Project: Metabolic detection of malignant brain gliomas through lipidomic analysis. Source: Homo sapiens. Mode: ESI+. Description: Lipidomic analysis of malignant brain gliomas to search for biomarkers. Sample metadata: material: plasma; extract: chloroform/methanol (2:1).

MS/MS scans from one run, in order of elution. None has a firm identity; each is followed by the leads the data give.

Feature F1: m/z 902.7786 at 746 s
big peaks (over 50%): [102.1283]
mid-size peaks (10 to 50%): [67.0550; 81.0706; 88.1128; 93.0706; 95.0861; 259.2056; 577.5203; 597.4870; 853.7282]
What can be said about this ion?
Peaks explained: 853.7282 C55H97O6+, 259.2056 C18H27O+, 95.0861 C7H11+, 81.0706 C6H9+. Best ion formula, uncertain: C56H104NO7+. Confidence 0.74.

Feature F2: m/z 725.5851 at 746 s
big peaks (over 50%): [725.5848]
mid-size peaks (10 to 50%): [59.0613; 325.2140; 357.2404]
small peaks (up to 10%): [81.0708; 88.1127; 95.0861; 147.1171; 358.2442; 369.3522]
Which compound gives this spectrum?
Peaks explained: 357.2404 C21H34NaO3+, 325.2140 C20H30NaO2+, 147.1171 C11H15+, 95.0861 C7H11+. Best ion formula, uncertain: C48H78NaO3+. Confidence 0.52.

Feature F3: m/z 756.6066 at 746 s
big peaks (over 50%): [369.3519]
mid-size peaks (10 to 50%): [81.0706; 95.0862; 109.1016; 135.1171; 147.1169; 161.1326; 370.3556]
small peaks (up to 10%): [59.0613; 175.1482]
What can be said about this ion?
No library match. No confident formula. Small ions: 161.1326 C12H17+, 147.1169 C11H15+, 135.1171 C10H15+, 109.1016 C8H13+, 95.0862 C7H11+.
